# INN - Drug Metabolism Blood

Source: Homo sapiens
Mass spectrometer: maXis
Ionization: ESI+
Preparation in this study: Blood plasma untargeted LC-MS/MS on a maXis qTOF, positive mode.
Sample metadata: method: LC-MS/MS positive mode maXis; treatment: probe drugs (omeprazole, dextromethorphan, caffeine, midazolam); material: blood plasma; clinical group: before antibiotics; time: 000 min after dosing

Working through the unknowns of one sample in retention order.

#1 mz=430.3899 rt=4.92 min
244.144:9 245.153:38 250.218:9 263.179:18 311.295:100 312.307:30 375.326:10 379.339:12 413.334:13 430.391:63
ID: Ion formula probably C25H52NO4+.

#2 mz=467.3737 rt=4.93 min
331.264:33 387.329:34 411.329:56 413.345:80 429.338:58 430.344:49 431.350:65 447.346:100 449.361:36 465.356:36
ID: Ion formula probably C28H51O5+.

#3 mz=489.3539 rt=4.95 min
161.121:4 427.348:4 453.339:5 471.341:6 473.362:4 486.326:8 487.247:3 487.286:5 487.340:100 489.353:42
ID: Ion formula C30H49O5+; adduct and structure open. This scan alone may not settle the call.

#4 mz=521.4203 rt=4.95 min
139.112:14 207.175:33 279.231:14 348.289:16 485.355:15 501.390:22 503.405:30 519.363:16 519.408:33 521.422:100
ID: Ion formula probably C32H57O5+. This scan alone may not settle the call.

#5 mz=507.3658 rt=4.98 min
227.125:18[C10H20NaO4+] 319.229:6 339.251:52 340.259:8 473.369:7 489.363:5 491.368:5 504.336:6 505.351:66 507.366:100[C28H52NaO6+ precursor]
ID: Ion formula probably C28H52NaO6+. This scan alone may not settle the call.

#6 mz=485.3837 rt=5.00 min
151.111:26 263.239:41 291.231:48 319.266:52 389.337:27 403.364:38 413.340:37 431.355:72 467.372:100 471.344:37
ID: Ranked ion formulas (unconfirmed): C29H49N4O2+ (78% of fragment height). Mass differences fit H2O to 467.372, 3 H2O to 431.355.

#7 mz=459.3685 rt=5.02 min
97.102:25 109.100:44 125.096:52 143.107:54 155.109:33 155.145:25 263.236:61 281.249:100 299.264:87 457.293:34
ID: Ion formula probably C26H51O6+.

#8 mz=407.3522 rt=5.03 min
121.100:14[C9H13+] 217.203:11 245.193:15 279.239:14 365.925:11 371.327:17[C26H43O+ loss of 2 H2O] 389.345:100[C26H45O2+ loss of H2O] 391.367:15 405.285:11 407.355:28[C26H47O3+ precursor]
ID: Ion formula probably C26H47O3+.

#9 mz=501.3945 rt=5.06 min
95.086:18[C7H11+] 179.143:7[C12H19O+] 229.160:8[C16H21O+] 249.187:7[C16H25O2+] 335.218:11[C20H31O4+] 405.302:10[C25H41O4+ loss of C7H12] 406.314:8 483.386:6[C32H51O3+ loss of H2O] 499.367:11 501.395:100[C32H53O4+ precursor]
ID: Ion formula probably C32H53O4+.

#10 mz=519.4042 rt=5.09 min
371.295:29[C25H39O2+] 405.298:12[C25H41O4+] 406.297:14 465.382:24 483.384:13[C32H51O3+ loss of 2 H2O] 501.394:100[C32H53O4+ loss of H2O] 502.397:45 503.415:22 517.342:23 519.398:16
ID: Ion C32H55O5+, likely [M+H]+ of C32H54O5; structure open. This scan alone may not settle the call.

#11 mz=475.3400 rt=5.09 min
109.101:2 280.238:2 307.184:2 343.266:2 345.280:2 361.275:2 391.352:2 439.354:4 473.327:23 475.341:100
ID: Ion formula probably C29H47O5+. This scan alone may not settle the call.

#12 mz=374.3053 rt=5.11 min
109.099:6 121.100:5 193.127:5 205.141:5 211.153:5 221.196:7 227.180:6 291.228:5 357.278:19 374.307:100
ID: Ion formula probably C24H40NO2+.

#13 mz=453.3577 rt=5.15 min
99.082:21[C6H11O+] 173.137:21 291.272:31 389.343:100[C26H45O2+ loss of CH2O2 + H2O] 391.357:51[C26H47O2+ loss of CH2O3] 415.351:42 416.359:24 417.332:50[C27H45O3+ loss of 2 H2O] 433.365:27 434.373:27
ID: Ion formula probably C27H49O5+.

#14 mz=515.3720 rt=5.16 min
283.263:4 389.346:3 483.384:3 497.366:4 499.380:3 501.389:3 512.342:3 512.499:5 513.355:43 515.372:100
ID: Ion formula probably C30H52NaO5+. This ion alone may not settle the call.

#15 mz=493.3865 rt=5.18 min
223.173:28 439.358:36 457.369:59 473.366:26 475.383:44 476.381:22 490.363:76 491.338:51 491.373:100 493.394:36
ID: Ion formula probably C30H53O5+. This scan alone may not settle the call.
